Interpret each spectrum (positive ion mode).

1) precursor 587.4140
m/z = 269.186 abundance = 999 annotation = C14H25N2O3+; m/z = 587.413 abundance = 664 annotation = C28H55N6O7+ precursor; m/z = 251.176 abundance = 397 annotation = C14H23N2O2+; m/z = 319.234 abundance = 306 annotation = C14H31N4O4+; m/z = 201.124 abundance = 295; m/z = 170.154 abundance = 250 annotation = C10H20NO+; m/z = 469.303 abundance = 202 annotation = C23H41N4O6+; m/z = 152.144 abundance = 135 annotation = C10H18N+; m/z = 270.190 abundance = 106; m/z = 168.102 abundance = 83 annotation = C9H14NO2+; m/z = 451.292 abundance = 72; m/z = 387.297 abundance = 66 annotation = C19H39N4O4+; m/z = 369.287 abundance = 63 annotation = C19H37N4O3+; m/z = 116.071 abundance = 54 annotation = C5H10NO2+; m/z = 211.144 abundance = 52 annotation = C11H19N2O2+; m/z = 129.102 abundance = 51 annotation = C6H13N2O+; m/z = 569.403 abundance = 46 annotation = C28H53N6O6+ loss of H2O; m/z = 243.134 abundance = 43 annotation = C11H19N2O4+; m/z = 401.240 abundance = 40 annotation = C18H33N4O6+; m/z = 229.155 abundance = 38; m/z = 219.134 abundance = 36; m/z = 229.118 abundance = 35; m/z = 166.086 abundance = 34; m/z = 470.306 abundance = 33; m/z = 169.170 abundance = 33; m/z = 283.129 abundance = 33; m/z = 110.071 abundance = 32; m/z = 212.092 abundance = 30; m/z = 102.091 abundance = 29; m/z = 183.150 abundance = 29; m/z = 100.039 abundance = 28; m/z = 320.237 abundance = 28; m/z = 227.103 abundance = 28; m/z = 156.077 abundance = 27; m/z = 183.113 abundance = 27; m/z = 301.140 abundance = 26.
Interpretation: Tentative composition C28H55N6O7+. (p = 0.58). tR 2.7 min.

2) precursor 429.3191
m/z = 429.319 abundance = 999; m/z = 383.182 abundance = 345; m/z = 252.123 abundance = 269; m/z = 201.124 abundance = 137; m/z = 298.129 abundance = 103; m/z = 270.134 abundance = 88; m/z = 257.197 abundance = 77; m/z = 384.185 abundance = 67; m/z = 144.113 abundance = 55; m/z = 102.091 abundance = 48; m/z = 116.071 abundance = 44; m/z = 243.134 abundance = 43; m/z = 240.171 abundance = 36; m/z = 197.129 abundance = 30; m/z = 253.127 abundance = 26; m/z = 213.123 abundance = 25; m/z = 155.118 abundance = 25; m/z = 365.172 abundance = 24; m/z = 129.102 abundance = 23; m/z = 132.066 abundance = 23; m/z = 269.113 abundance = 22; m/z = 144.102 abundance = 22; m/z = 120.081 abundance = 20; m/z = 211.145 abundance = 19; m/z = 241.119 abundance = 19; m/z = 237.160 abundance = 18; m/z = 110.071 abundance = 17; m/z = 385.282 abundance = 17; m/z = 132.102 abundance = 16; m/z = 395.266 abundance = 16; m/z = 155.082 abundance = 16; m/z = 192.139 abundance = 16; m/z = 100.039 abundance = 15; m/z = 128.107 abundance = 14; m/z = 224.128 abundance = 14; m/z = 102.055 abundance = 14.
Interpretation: Small ions: 155.118 C8H15N2O+, 144.113 C6H14N3O+, 144.102 C7H14NO2+, 132.066 C5H10NO3+, 129.102 C6H13N2O+, 120.081 C8H10N+, 116.071 C5H10NO2+, 110.071 C5H8N3+, 102.091 C5H12NO+. Formula: undetermined. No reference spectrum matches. tR 2.7 min.

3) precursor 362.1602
m/z = 344.150 abundance = 999 annotation = C19H22NO5+ loss of H2O; m/z = 362.160 abundance = 496 annotation = C19H24NO6+ precursor; m/z = 201.124 abundance = 464; m/z = 202.127 abundance = 402; m/z = 163.112 abundance = 229 annotation = C11H15O+; m/z = 326.139 abundance = 170 annotation = C19H20NO4+ loss of 2 H2O; m/z = 345.153 abundance = 150; m/z = 343.129 abundance = 125; m/z = 216.123 abundance = 99 annotation = C10H18NO4+; m/z = 343.094 abundance = 75; m/z = 203.129 abundance = 71; m/z = 218.138 abundance = 64; m/z = 116.071 abundance = 63 annotation = C5H10NO2+; m/z = 145.101 abundance = 61 annotation = C11H13+; m/z = 241.102 abundance = 58; m/z = 230.122 abundance = 55; m/z = 298.143 abundance = 51 annotation = C18H20NO3+ loss of CH2O2 + H2O; m/z = 132.102 abundance = 50 annotation = C6H14NO2+; m/z = 243.134 abundance = 50; m/z = 344.097 abundance = 49; m/z = 316.154 abundance = 47 annotation = C18H22NO4+ loss of CH2O2; m/z = 188.071 abundance = 43 annotation = C11H10NO2+; m/z = 120.081 abundance = 38; m/z = 102.092 abundance = 37; m/z = 183.113 abundance = 36; m/z = 194.045 abundance = 36; m/z = 203.082 abundance = 34; m/z = 308.129 abundance = 32; m/z = 217.134 abundance = 30; m/z = 327.142 abundance = 30; m/z = 246.132 abundance = 29; m/z = 165.103 abundance = 28; m/z = 110.071 abundance = 28; m/z = 229.119 abundance = 27; m/z = 218.045 abundance = 26; m/z = 208.061 abundance = 24.
Interpretation: Ion C19H24NO6+, likely [M+H]+ of C19H23NO6; structure open. (p = 0.76). tR 2.8 min.

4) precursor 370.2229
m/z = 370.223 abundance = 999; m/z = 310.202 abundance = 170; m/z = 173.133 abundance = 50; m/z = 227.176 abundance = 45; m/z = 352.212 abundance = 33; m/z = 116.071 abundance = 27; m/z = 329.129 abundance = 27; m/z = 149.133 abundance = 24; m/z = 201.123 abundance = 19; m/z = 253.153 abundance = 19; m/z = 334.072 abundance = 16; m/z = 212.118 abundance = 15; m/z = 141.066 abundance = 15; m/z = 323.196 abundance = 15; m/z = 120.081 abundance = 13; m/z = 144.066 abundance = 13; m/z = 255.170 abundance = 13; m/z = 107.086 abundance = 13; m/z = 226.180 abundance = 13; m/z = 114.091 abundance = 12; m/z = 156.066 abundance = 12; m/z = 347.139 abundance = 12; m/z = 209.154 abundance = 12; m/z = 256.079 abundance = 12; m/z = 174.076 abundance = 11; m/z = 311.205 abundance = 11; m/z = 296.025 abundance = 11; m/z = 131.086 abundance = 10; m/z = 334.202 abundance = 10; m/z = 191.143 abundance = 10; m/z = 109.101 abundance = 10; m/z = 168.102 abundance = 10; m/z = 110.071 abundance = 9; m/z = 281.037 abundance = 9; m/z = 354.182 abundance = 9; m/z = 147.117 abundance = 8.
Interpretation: Losses from the precursor: H2O to 352.212, C2H4O2 to 310.202. Tentative formulas, best first: C19H32NO6+ (60% of fragment height). Assuming C19H32NO6+: fragments: 352.212 C19H30NO5+, 334.202 C19H28NO4+, 310.202 C17H28NO4+, 226.180 C13H24NO2+, 209.154 C13H21O2+, 191.143 C13H19O+, 174.076 C7H12NO4+, 173.133 C13H17+, 168.102 C9H14NO2+, 156.066 C7H10NO3+, 149.133 C11H17+, 147.117 C11H15+, 144.066 C6H10NO3+, 131.086 C10H11+, 120.081 C8H10N+, 116.071 C5H10NO2+, 114.091 C6H12NO+, 109.101 C8H13+, 107.086 C8H11+. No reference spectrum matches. tR 3.0 min.

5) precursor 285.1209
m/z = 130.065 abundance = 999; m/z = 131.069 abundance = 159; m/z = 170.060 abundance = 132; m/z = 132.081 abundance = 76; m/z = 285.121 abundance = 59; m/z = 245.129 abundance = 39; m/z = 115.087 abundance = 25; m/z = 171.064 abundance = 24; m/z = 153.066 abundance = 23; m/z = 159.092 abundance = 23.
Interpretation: Small ions: 132.081 C9H10N+, 130.065 C9H8N+. Often a marker: 130.065 (indole methylene); isomers are possible. Tentative formulas, best first: C14H18N2NaO3+ (71% of fragment height). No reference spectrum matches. tR 3.0 min.

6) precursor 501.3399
m/z = 501.340 abundance = 999 annotation = C23H45N6O6+ precursor; m/z = 315.203 abundance = 114 annotation = C14H27N4O4+; m/z = 202.119 abundance = 73 annotation = C8H16N3O3+; m/z = 160.097 abundance = 42 annotation = C7H14NO3+; m/z = 298.176 abundance = 38 annotation = C14H24N3O4+; m/z = 201.123 abundance = 34; m/z = 116.071 abundance = 29 annotation = C5H10NO2+; m/z = 120.081 abundance = 24 annotation = C8H10N+; m/z = 280.166 abundance = 16 annotation = C14H22N3O3+; m/z = 283.129 abundance = 15 annotation = C13H19N2O5+; m/z = 142.086 abundance = 14 annotation = C7H12NO2+; m/z = 129.102 abundance = 14 annotation = C6H13N2O+; m/z = 483.329 abundance = 12 annotation = C23H43N6O5+ loss of H2O; m/z = 243.134 abundance = 12 annotation = C11H19N2O4+; m/z = 272.197 abundance = 11 annotation = C13H26N3O3+; m/z = 184.108 abundance = 11 annotation = C8H14N3O2+; m/z = 213.088 abundance = 11; m/z = 213.124 abundance = 10 annotation = C10H17N2O3+; m/z = 170.118 abundance = 10 annotation = C9H16NO2+; m/z = 166.086 abundance = 10 annotation = C9H12NO2+; m/z = 102.055 abundance = 9 annotation = C4H8NO2+; m/z = 466.303 abundance = 9 annotation = C23H40N5O5+ loss of H2O + NH3; m/z = 441.310 abundance = 9; m/z = 132.102 abundance = 9 annotation = C6H14NO2+; m/z = 212.092 abundance = 9 annotation = C10H14NO4+; m/z = 188.070 abundance = 8; m/z = 229.155 abundance = 8 annotation = C11H21N2O3+; m/z = 156.113 abundance = 7 annotation = C7H14N3O+; m/z = 484.313 abundance = 7 annotation = C23H42N5O6+ loss of NH3; m/z = 297.193 abundance = 7 annotation = C14H25N4O3+; m/z = 183.149 abundance = 7 annotation = C10H19N2O+; m/z = 286.129 abundance = 7 annotation = C13H20NO6+; m/z = 316.206 abundance = 7; m/z = 142.123 abundance = 7 annotation = C8H16NO+; m/z = 130.050 abundance = 6 annotation = C5H8NO3+; m/z = 197.128 abundance = 6 annotation = C10H17N2O2+.
Interpretation: Ion C23H45N6O6+, likely [M+H]+ of C23H44N6O6; structure open. (p = 0.75). tR 3.1 min.

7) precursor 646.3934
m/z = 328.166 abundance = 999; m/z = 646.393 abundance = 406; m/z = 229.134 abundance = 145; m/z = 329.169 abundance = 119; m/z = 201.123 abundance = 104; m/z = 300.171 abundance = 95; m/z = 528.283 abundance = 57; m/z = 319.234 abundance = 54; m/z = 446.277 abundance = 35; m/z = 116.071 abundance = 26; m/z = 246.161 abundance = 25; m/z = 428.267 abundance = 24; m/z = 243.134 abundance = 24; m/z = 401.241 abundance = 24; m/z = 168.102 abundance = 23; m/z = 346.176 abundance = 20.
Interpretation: Formula: undetermined. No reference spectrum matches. tR 3.1 min.

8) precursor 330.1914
m/z = 330.191 abundance = 999 annotation = C16H28NO6+ precursor; m/z = 294.170 abundance = 498 annotation = C16H24NO4+ loss of 2 H2O; m/z = 201.123 abundance = 189; m/z = 312.181 abundance = 178 annotation = C16H26NO5+ loss of H2O; m/z = 160.076 abundance = 155 annotation = C10H10NO+; m/z = 267.035 abundance = 130; m/z = 240.160 abundance = 126 annotation = C13H22NO3+ loss of C3H6O3; m/z = 102.091 abundance = 116 annotation = C5H12NO+; m/z = 122.060 abundance = 115 annotation = C7H8NO+; m/z = 276.159 abundance = 106 annotation = C16H22NO3+ loss of 3 H2O; m/z = 258.149 abundance = 102 annotation = C16H20NO2+ loss of H8O4; m/z = 266.006 abundance = 83; m/z = 135.117 abundance = 78 annotation = C10H15+; m/z = 177.128 abundance = 62 annotation = C12H17O+; m/z = 159.117 abundance = 62 annotation = C12H15+; m/z = 319.235 abundance = 55; m/z = 249.024 abundance = 54; m/z = 100.039 abundance = 52 annotation = C4H6NO2+; m/z = 295.174 abundance = 50; m/z = 149.133 abundance = 49 annotation = C11H17+; m/z = 290.051 abundance = 45; m/z = 134.060 abundance = 44 annotation = C8H8NO+; m/z = 272.041 abundance = 44; m/z = 265.002 abundance = 43; m/z = 119.118 abundance = 40; m/z = 284.017 abundance = 38; m/z = 168.102 abundance = 38 annotation = C9H14NO2+; m/z = 256.080 abundance = 36; m/z = 312.086 abundance = 36; m/z = 222.149 abundance = 36 annotation = C13H20NO2+; m/z = 282.171 abundance = 36 annotation = C15H24NO4+ loss of CH4O2; m/z = 169.134 abundance = 32; m/z = 132.081 abundance = 32 annotation = C9H10N+; m/z = 136.076 abundance = 30 annotation = C8H10NO+; m/z = 202.127 abundance = 30; m/z = 240.140 abundance = 29.
Interpretation: Ion C16H28NO6+, likely [M+H]+ of C16H27NO6; structure open. (p = 0.75). tR 3.1 min.

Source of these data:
Organism or sample type: Streptomyces sp. BK340
Mass spectrometer: Q Exactive
Extract: methanol-water (1:1)
Material: culture supernatant
Strain: Streptomyces sp. BK340
Medium: R2A
Method: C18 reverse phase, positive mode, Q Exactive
Data set: Populus trees 153 microbial isolates
